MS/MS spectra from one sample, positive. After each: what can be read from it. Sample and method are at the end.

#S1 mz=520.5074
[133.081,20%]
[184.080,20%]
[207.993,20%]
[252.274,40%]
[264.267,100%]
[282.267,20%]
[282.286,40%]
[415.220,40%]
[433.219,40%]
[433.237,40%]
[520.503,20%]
A weak lead: Cer 34:1;O2, C34H67NO3, [M+H-H2O]+. Some main peaks are unassigned, so the spectrum may be mixed. The spectrum may be mixed. Observed at 4.0 min.

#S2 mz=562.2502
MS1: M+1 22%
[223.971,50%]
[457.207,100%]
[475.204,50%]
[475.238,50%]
Best ion formula, uncertain: C24H46KNO9P+. This ion alone may not settle the call. Observed at 4.0 min.

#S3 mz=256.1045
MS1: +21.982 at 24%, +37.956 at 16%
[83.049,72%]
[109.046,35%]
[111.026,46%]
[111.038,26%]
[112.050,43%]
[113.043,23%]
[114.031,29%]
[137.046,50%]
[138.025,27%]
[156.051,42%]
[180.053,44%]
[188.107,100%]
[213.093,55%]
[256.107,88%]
Formula: undetermined. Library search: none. Observed at 4.0 min.

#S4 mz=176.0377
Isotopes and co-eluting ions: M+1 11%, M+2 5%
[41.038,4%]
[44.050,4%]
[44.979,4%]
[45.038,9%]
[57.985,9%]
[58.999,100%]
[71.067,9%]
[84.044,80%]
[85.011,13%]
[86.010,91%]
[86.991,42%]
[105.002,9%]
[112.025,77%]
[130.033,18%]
Composition C6H10NO3S+; not identified further. Class: Carboxylic acids and derivatives. A better scan would help confirm this. Observed at 4.0 min.
Chance of each structure for C6H9NO3S [M+H]+: 2-acetyl-1,3-thiazolidine-4-carboxylic acid, CC(=O)C1NC(C(=O)O)CS1, p=0.23; O=CCC1NC(C(=O)O)CS1 (in silico), p=0.04; other, p=0.73
Peaks: 41.038 C3H5+ loss of C3H5NO3S; 44.050 C2H6N+ loss of C4H4O3S; 44.979 CHS+ loss of C5H9NO3; 84.044 C4H6NO+ loss of C2H4O2S; 85.011 C4H5S+ loss of C2H5NO3; 130.033 C5H8NOS+ loss of CH2O2

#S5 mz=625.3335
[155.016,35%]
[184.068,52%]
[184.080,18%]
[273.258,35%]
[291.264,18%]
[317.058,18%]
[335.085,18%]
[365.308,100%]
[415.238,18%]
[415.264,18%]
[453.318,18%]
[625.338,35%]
A weak lead: LPI 20:2, C29H53O12P, [M+H]+. Observed at 4.0 min.
Peaks: 273.258 C20H33+; 365.308 C23H41O3+; 415.264 C22H40O5P+; 453.318 C26H45O6+ loss of C3H9O6P; 625.338 C29H54O12P+ precursor

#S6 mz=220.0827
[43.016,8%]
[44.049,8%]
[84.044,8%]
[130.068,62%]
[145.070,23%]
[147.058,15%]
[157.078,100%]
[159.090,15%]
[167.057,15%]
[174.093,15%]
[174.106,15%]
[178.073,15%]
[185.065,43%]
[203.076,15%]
Best ion formula, uncertain: C9H10N5O2+. This ion alone may not settle the call. Some main peaks are unassigned, so the spectrum may be mixed. The spectrum may be mixed. Observed at 4.0 min.

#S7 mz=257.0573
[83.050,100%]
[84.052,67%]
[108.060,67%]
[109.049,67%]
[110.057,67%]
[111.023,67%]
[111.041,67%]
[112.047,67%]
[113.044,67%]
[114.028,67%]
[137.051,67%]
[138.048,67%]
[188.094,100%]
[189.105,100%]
Ion C8H14N2NaO4S+, likely [M+Na]+ of C8H14N2O4S; structure open. Class: Carboxylic acids and derivatives. This ion alone may not settle the call. The spectrum may be mixed. Observed at 4.0 min.
Peaks: 83.050 C5H7O+ loss of C3H7N2NaO3S; 109.049 C3H9O4+ loss of C5H5N2NaS; 110.057 C4H9NNaO+ loss of C4H5NO3S

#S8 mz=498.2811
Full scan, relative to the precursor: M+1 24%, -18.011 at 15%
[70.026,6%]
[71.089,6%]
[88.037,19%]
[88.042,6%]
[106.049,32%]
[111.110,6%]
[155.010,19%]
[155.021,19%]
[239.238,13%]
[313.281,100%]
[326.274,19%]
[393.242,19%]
Composition C22H45NO9P+; not identified further. Observed at 4.0 min.
Peaks: 106.049 C3H8NO3+; 155.010 C3H8O5P+; 239.238 C16H31O+; 393.242 C19H38O6P+ loss of C3H7NO3

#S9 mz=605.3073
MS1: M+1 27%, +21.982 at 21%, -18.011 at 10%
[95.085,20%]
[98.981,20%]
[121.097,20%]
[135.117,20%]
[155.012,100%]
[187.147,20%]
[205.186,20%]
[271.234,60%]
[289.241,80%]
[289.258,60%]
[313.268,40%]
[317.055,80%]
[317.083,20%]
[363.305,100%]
Best ion formula, uncertain: C27H51NaO11P+. This ion alone may not settle the call. Observed at 4.0 min.
Peaks: 95.085 C7H11+; 135.117 C10H15+

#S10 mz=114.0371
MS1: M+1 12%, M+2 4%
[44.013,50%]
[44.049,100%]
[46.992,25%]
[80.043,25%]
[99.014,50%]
Best ion formula, uncertain: C5H8NS+. Observed at 4.0 min.
Chance of each structure for C5H7NS [M+H]+: 2-Ethylthiazole, CCc1nccs1, p=0.24; 2,5-Dimethylthiazole, Cc1cnc(C)s1, p=0.05; 4,5-dimethylthiazole, Cc1ncsc1C, p=0.04; 2,4-dimethylthiazole, Cc1csc(C)n1, p=0.04; other, p=0.63
Peaks: 44.049 C2H6N+ loss of C3H2S

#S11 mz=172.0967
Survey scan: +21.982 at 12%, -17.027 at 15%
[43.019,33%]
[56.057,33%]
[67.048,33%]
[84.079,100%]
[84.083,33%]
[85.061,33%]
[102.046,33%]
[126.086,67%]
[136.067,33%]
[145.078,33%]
Composition C8H14NO3+; not identified further. A better scan would help confirm this. Some main peaks are unassigned, so the spectrum may be mixed. Observed at 4.0 min.

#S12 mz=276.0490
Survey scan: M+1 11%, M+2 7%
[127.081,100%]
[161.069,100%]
Best ion formula, uncertain: C9H11KN5O3+. This ion alone may not settle the call. Observed at 4.0 min.

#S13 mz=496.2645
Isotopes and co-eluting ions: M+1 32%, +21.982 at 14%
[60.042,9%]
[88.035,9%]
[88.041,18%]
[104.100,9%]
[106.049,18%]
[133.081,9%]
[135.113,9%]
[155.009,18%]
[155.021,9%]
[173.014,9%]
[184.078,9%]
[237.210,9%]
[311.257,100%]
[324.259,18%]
Probably LPS 16:1, C22H42NO9P, as [M+H]+. Observed at 4.0 min.
Peaks: 88.041 C3H6NO2+; 106.049 C3H8NO3+; 311.257 C19H35O3+ loss of C3H8NO6P

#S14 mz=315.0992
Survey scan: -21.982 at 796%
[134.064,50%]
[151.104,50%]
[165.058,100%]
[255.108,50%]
Ion C11H20N2NaO5S+, likely [M+Na]+ of C11H20N2O5S; structure open. Class: Carboxylic acids and derivatives. This ion alone may not settle the call. Observed at 4.0 min.
Peaks: 134.064 C5H12NOS+ loss of C6H8NNaO4; 165.058 C6H13O3S+ loss of C5H7N2NaO2

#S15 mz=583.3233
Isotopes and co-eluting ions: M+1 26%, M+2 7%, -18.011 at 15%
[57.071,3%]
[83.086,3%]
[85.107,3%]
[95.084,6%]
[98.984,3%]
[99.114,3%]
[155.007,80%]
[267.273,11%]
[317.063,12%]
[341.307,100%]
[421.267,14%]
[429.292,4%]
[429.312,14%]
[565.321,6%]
Probably LPI 18:0, C27H53O12P, as [M+H-H2O]+. Observed at 4.0 min.
Peaks: 341.307 C21H41O3+; 421.267 C21H42O6P+ loss of C6H10O5; 429.312 C24H46O4P+ loss of C3H6O7

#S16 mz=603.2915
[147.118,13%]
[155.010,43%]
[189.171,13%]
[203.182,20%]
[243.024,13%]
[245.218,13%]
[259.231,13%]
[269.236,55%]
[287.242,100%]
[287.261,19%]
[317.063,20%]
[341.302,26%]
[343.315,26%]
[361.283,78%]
Composition C27H49NaO11P+; not identified further. This ion alone may not settle the call. Observed at 4.0 min.
Peaks: 147.118 C11H15+; 341.302 C21H41O3+

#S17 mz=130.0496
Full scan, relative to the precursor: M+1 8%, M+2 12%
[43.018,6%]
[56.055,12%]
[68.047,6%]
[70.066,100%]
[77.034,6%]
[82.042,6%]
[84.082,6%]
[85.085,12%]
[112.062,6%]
Best ion formula, uncertain: C5H8NO3+. Observed at 4.0 min.
Chance of each structure for C5H7NO3 [M+H]+: dimethadione, CC1(C)OC(=O)N=C1O, p=0.11; other, p=0.89
Peaks: 43.018 C2H3O+ loss of C3H5NO2

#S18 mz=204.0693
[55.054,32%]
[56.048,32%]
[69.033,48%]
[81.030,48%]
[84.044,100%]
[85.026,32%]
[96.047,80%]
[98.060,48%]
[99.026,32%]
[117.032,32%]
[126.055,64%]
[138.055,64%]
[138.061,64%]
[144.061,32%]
Best ion formula, uncertain: C8H14NO3S+. This ion alone may not settle the call. Observed at 4.0 min.
Peaks: 55.054 C4H7+ loss of C4H7NO3S; 69.033 C4H5O+ loss of C4H9NO2S; 84.044 C4H6NO+ loss of C4H8O2S; 98.060 C5H8NO+ loss of C3H6O2S; 99.026 C5H7S+ loss of C3H7NO3; 117.032 C8H5O+ loss of H9NO2S; 126.055 C6H8NO2+ loss of C2H6OS; 138.055 C7H8NO2+ loss of CH6OS

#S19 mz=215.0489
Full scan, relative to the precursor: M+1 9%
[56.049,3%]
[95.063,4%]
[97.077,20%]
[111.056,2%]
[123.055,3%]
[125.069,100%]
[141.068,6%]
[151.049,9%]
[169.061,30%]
Best ion formula, uncertain: C8H11N2O3S+. Observed at 4.0 min.
Peaks: 97.077 C5H9N2+ loss of C3H2O3S; 125.069 C6H9N2O+ loss of C2H2O2S; 151.049 C7H7N2O2+ loss of CH4OS; 169.061 C7H9N2O3+ loss of CH2S

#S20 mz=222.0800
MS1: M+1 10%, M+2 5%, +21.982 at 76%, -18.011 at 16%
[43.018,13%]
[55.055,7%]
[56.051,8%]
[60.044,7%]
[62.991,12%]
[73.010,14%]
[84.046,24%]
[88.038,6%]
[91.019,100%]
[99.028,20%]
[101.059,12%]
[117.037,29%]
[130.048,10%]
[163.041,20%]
Likely N-Acetyl-S- (3-hydroxypropyl)-cysteine, CC(=O)NC(CSCCCO)C(=O)O (C8H15NO4S, [M+H]+). Class: Carboxylic acids and derivatives. Observed at 4.0 min.
Chance of each structure for C8H15NO4S [M+H]+: N-Acetyl-S- (3-hydroxypropyl)-cysteine, CC(=O)NC(CSCCCO)C(=O)O, p=0.73; N-Acetyl-S-(2-hydroxypropyl)-cysteine, CC(=O)NC(CSCC(C)O)C(=O)O, p=0.04; other, p=0.23
Peaks: 43.018 C2H3O+ loss of C6H13NO3S; 55.055 C4H7+ loss of C4H9NO4S; 56.051 C3H6N+ loss of C5H10O4S; 60.044 C2H6NO+ loss of C6H10O3S; 62.991 CH3OS+ loss of C7H13NO3; 73.010 C3H5S+ loss of C5H11NO4; 84.046 C4H6NO+ loss of C4H10O3S; 88.038 C3H6NO2+ loss of C5H10O2S; 99.028 C5H7S+ loss of C3H9NO4; 101.059 C5H9O2+ loss of C3H7NO2S; 117.037 C5H9OS+ loss of C3H7NO3; 163.041 C6H11O3S+ from *C(CSCCCO)C(=O)O

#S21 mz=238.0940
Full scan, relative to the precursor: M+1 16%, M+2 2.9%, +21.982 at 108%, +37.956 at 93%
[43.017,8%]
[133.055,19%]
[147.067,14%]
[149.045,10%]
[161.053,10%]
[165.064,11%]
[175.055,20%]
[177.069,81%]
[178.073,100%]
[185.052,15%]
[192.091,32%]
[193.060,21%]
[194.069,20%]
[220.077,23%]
Composition C9H12N5O3+; not identified further. A better scan would help confirm this. Observed at 4.0 min.

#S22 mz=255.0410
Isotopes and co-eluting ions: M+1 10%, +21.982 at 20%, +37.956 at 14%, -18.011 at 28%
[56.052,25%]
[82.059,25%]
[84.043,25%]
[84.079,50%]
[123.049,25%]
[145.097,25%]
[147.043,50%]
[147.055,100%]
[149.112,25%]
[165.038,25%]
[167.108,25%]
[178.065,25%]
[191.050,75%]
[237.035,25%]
Best ion formula, uncertain: C8H12N2NaO4S+. This ion alone may not settle the call. Observed at 4.0 min.
Peaks: 84.079 C5H10N+ loss of C3H2NNaO4S; 123.049 C4H11O2S+ loss of C4HN2NaO2; 147.043 C7H8NaO2+ loss of CH4N2O2S; 147.055 C8H7N2O+ loss of H5NaO3S

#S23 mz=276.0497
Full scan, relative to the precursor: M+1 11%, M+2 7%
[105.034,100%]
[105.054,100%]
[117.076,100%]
Ion C9H11KN5O3+, likely [M+K]+ of C9H11N5O3; structure open. This ion alone may not settle the call. Observed at 4.0 min.
Peaks: 105.054 C4H9O3+ loss of C5H2KN5

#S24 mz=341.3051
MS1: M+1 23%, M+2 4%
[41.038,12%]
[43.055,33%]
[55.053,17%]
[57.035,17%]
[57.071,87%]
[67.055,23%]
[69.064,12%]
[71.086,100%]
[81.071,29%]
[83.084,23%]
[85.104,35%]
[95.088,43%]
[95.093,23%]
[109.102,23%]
Small ions: 109.102 C8H13+, 81.071 C6H9+, 71.086 C5H11+, 67.055 C5H7+, 57.071 C4H9+, 57.035 C3H5O+, 55.053 C4H7+, 43.055 C3H7+, 41.038 C3H5+. Formula: undetermined. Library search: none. Observed at 4.0 min.

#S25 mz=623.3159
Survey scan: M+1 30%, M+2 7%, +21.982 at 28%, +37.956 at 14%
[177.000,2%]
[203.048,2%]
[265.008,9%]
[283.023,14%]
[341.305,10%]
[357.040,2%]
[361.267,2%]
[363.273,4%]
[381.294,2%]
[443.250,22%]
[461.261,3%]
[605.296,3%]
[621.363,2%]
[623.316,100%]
Composition C27H53NaO12P+; not identified further. Observed at 4.0 min.

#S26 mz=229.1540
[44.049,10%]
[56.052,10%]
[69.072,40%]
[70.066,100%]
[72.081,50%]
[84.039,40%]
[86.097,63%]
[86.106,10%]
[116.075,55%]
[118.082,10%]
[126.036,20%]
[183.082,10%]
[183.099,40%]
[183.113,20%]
Ion C11H21N2O3+, likely [M+H]+ of C11H20N2O3; structure open. Class: Carboxylic acids and derivatives. Observed at 4.0 min.
Chance of each structure for C11H20N2O3 [M+H]+: Leucylproline, CC(C)CC(N)C(=O)N1CCCC1C(=O)O, p=0.10; H-Ile-Pro-OH, CCC(C)C(N)C(=O)N1CCCC1C(=O)O, p=0.09; Pro-ile, CCC(C)C(NC(=O)C1CCCN1)C(=O)O, p=0.05; other, p=0.76
Peaks: 44.049 C2H6N+ loss of C9H15NO3; 70.066 C4H8N+ loss of C7H13NO3; 72.081 C4H10N+ loss of C7H11NO3; 86.097 C5H12N+ loss of C6H9NO3; 183.113 C9H15N2O2+ loss of C2H6O

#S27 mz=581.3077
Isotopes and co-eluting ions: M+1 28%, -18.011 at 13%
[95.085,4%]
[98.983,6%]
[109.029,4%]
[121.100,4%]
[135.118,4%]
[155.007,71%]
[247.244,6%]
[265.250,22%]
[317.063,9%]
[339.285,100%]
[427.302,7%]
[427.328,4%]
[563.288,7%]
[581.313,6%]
Composition C27H50O11P+; not identified further. Observed at 4.0 min.

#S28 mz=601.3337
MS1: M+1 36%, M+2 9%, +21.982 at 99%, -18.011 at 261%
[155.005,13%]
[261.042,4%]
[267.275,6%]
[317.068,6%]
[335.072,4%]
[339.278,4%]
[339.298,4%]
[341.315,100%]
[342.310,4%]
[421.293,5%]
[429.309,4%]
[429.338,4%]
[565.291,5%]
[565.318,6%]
Best ion formula, uncertain: C27H54O12P+. A better scan would help confirm this. Observed at 4.0 min.

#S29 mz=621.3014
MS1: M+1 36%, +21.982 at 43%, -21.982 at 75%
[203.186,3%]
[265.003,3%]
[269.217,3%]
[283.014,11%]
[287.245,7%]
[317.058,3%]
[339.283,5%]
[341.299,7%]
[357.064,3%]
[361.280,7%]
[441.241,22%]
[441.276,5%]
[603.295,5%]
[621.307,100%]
A weak lead: LPI 18:1, C27H51O12P, [M+Na]+. This ion alone may not settle the call. Observed at 4.0 min.
Peaks: 441.241 C21H39NaO6P+ loss of C6H12O6; 603.295 C27H49NaO11P+ loss of H2O; 621.307 C27H51NaO12P+ precursor

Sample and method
Species: Homo sapiens
Mass spectrometer: ABI Sciex 6600 TripleTOF
Study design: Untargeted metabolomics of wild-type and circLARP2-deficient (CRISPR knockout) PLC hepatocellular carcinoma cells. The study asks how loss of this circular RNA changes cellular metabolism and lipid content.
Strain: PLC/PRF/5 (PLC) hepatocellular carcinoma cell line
Material: Cultured cells
Genotype: circLARP2 knockout
This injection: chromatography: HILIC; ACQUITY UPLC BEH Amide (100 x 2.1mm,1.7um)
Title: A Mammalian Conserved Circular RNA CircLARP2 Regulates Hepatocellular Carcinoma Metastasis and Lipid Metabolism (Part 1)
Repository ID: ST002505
